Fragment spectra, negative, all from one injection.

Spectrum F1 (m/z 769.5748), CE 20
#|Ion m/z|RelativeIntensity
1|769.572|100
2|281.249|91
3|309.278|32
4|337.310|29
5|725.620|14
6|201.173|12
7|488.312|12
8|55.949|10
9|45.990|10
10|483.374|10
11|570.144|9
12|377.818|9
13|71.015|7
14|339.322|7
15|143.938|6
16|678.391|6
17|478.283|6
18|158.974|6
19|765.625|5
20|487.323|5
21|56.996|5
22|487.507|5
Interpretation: Unknown. Retention 11.7 min.

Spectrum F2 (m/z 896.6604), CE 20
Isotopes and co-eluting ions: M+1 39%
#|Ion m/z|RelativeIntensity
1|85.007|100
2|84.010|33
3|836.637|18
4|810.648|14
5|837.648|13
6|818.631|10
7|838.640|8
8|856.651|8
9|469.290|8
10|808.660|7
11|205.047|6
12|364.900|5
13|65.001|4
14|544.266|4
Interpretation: Neutral losses: C2H4O2 to 836.637. Retention 11.7 min.

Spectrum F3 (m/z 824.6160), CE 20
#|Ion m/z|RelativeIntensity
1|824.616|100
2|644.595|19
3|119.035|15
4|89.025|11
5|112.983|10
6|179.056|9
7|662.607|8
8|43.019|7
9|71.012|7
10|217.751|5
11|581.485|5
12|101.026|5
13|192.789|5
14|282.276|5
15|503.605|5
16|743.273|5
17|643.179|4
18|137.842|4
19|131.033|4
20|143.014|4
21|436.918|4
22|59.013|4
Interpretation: Unassigned. The spectrum may be mixed. Retention 11.7 min.

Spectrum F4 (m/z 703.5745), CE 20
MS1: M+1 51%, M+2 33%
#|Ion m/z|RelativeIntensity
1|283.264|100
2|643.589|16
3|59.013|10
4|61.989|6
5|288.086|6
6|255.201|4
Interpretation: Ranked ion formulas (unconfirmed): C39H80N2O6P- (78% of fragment height). Retention 11.7 min.

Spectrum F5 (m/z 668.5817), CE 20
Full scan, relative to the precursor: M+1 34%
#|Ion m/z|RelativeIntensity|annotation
1|608.562|100|C38H74NO4- (loss of C2H4O2)
2|609.563|25|
3|61.987|9|
4|127.039|6|C6H7O3-
5|59.014|5|C2H3O2-
6|103.004|4|C3H3O4-
Interpretation: Probably Cer 38:1;O3, C38H75NO4, as [M+CH3COO]-. Retention 11.7 min.

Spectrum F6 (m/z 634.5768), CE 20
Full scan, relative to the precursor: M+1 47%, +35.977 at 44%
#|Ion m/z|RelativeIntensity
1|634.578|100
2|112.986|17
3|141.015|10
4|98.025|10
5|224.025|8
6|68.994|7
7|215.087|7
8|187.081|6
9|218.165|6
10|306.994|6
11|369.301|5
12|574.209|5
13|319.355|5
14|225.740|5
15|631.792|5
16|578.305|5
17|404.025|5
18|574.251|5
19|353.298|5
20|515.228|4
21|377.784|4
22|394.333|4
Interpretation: No annotation. Retention 11.8 min.

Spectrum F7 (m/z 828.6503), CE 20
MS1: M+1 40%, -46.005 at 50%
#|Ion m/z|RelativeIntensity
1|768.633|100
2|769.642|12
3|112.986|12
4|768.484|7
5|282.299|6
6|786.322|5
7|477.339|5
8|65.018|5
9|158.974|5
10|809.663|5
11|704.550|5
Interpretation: Ion formula probably C47H91NO8P-. Another ion of the same compound would help confirm this. Retention 11.8 min.

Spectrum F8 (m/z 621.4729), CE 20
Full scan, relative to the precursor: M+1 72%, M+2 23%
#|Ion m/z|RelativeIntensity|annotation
1|59.014|100|C2H3O2-
2|529.461|34|C35H61O3- (loss of C2H4O4)
3|560.387|10|
4|579.534|8|
5|571.814|8|
6|529.060|8|
7|305.237|7|
8|143.992|7|
9|359.129|7|
10|456.884|6|
11|420.963|6|
12|570.161|6|
13|494.540|6|
14|413.969|6|
15|201.078|6|C9H13O5-
16|241.057|5|
17|530.464|5|
18|247.173|5|C16H23O2-
19|420.999|5|
20|125.095|5|C8H13O-
21|220.146|5|
22|487.192|4|
Interpretation: Ion formula probably C37H65O7-. Retention 11.8 min.

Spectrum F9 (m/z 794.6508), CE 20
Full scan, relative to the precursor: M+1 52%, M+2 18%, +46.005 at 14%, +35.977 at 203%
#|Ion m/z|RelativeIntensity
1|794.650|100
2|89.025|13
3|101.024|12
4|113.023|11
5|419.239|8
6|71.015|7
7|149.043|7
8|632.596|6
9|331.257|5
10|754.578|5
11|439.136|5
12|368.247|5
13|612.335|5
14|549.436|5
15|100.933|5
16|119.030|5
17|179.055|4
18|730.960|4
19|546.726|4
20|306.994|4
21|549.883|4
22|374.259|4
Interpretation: Probably HexCer 41:2;O2, C47H89NO8, as [M-H]-. Retention 11.8 min.

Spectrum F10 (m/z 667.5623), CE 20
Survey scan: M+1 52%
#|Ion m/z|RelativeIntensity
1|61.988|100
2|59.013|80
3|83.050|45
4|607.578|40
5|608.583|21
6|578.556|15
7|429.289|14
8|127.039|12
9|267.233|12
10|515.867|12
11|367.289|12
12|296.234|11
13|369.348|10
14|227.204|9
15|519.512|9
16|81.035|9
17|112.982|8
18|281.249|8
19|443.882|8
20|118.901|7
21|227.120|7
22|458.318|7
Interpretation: Ranked ion formulas (unconfirmed): C39H75N2O6- (76% of fragment height). Retention 11.8 min.

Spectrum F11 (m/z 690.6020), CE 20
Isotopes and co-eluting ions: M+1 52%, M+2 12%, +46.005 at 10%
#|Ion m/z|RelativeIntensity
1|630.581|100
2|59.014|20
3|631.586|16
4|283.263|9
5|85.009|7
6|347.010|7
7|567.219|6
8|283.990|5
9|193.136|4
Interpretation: Neutral losses: C2H4O2 to 630.581. Retention 11.8 min.

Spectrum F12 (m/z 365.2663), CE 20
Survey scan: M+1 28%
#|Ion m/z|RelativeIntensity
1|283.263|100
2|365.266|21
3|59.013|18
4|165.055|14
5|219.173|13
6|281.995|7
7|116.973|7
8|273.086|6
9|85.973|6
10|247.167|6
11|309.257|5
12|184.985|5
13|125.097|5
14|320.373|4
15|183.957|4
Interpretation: Ranked ion formulas (unconfirmed): C22H37O4- (47% of fragment height). Retention 11.8 min.

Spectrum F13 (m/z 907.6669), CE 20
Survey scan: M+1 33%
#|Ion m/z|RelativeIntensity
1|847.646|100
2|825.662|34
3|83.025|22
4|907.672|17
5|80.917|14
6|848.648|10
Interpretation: Ion formula probably C49H96O12P-. Retention 11.8 min.

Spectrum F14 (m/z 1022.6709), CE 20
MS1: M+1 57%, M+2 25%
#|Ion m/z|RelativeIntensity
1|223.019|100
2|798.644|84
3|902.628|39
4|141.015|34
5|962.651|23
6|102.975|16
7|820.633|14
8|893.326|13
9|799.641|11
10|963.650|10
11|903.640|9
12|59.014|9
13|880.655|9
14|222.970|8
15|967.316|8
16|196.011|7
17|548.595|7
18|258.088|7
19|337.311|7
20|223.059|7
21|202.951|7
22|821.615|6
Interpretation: Neutral losses: C2H4O2 to 962.651. Retention 11.9 min.

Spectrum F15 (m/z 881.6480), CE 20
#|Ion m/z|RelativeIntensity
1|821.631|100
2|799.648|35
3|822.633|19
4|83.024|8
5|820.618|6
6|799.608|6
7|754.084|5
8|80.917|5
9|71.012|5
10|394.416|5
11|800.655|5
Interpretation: Neutral losses: C2H4O2 to 821.631. Retention 11.9 min.

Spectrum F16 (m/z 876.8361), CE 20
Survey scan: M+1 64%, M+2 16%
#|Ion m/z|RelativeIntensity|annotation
1|283.263|100|C18H35O2-
2|592.568|35|C38H74NO3-
3|593.567|12|
4|607.350|6|
5|876.841|6|precursor
6|255.231|5|C16H31O2-
Interpretation: Ion formula probably C56H110NO5-. Retention 11.9 min.

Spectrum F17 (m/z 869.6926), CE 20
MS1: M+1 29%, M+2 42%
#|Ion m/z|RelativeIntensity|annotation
1|809.671|100|C52H89O6- (loss of C2H4O2)
2|810.671|6|
3|808.664|6|
Interpretation: Ion formula probably C54H93O8-. Retention 11.9 min.

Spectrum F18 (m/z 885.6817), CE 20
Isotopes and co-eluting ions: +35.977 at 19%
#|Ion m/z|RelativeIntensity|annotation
1|826.676|100|
2|825.664|6|C52H89O7- (loss of C2H4O2)
Interpretation: Ion formula probably C54H93O9-. Retention 12.0 min.
Candidates, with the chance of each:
  Sitoindoside II, CCCCCCCCC=CCCCCCCCC(=O)OCC1OC(OC2CCC3(C)C(=CCC4C3CCC3(C)C(C(C)CCC(CC)C(C)C)CCC43)C2)C(O)C(O)C1O as [M+HCOO]-, p=9%
  CCCCCCCCC=CCCCCCCCC(=O)OCC1OC(OC2CCC3(C)C(=CCC4C3CCC3(C)C(C(C)CCC(C)C(C)C)CCC43)C2)C(O)C(O)C1O as [M+CH3COO]-, p=4%
  not listed, p=87%

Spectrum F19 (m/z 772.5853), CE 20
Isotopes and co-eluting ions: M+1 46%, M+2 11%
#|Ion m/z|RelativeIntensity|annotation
1|772.584|100|precursor
2|309.279|29|C20H37O2-
3|281.247|17|C18H33O2-
4|311.295|9|C20H39O2-
5|283.264|8|C18H35O2-
6|337.310|6|C22H41O2-
7|712.436|6|
8|336.055|3|
9|119.916|3|
10|310.281|2|
11|469.794|2|
12|480.309|2|C23H47NO7P-
13|508.334|2|C25H51NO7P-
14|488.313|2|C25H47NO6P-
15|463.314|2|
16|59.014|1|C2H3O2-
17|653.354|1|
Interpretation: Probably PE 38:1, C43H84NO8P, as [M-H]-. Retention 12.0 min.

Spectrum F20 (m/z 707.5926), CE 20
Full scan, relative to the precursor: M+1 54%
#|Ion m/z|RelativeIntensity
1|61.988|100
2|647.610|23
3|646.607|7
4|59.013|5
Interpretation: Ranked ion formulas (unconfirmed): C42H79N2O6- (66% of fragment height). Retention 12.0 min.

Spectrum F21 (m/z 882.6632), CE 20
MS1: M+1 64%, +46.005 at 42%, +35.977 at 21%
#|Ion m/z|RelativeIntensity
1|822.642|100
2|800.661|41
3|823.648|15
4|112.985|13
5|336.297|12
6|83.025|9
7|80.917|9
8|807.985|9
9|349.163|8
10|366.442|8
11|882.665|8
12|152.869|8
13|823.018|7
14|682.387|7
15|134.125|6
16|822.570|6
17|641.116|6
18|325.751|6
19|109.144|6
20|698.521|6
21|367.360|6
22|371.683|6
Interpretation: Neutral losses: C2H4O2 to 822.642. Retention 12.0 min.

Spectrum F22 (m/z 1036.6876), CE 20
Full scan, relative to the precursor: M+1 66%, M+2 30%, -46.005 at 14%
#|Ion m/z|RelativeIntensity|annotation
1|223.019|100|
2|812.661|70|
3|141.018|34|C6H5O4-
4|916.646|18|
5|976.667|14|C55H95NO11P- (loss of C2H4O2)
6|224.026|14|
7|59.013|9|C2H3O2-
8|114.989|8|
9|894.678|7|
10|62.889|7|
11|251.137|6|
12|641.744|5|
13|1036.703|5|
14|834.636|5|
15|265.145|5|C15H21O4-
16|810.683|5|
17|813.664|4|
18|790.958|4|
19|887.146|4|
20|835.638|4|
21|277.723|4|
Interpretation: Ion formula probably C57H99NO13P-. Another ion of the same compound would help confirm this. Retention 12.0 min.

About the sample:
Study organism: Mesocricetus auratus
Mass spectrometer: Agilent 6545 QTOF
Preparation in this study: Right brain hemisphere snap-frozen, lipids extracted at CEMBIO; reversed-phase UHPLC (Poroshell 120 EC-C18) with Agilent 6545 QTOF-MS, positive and negative ESI, iterative MS/MS.
Sample metadata: chromatography: Reversed phase; Agilent InfinityLab Poroshell 120 EC-C18 (100 x 3mm,2.7um); material: Brain
Dataset: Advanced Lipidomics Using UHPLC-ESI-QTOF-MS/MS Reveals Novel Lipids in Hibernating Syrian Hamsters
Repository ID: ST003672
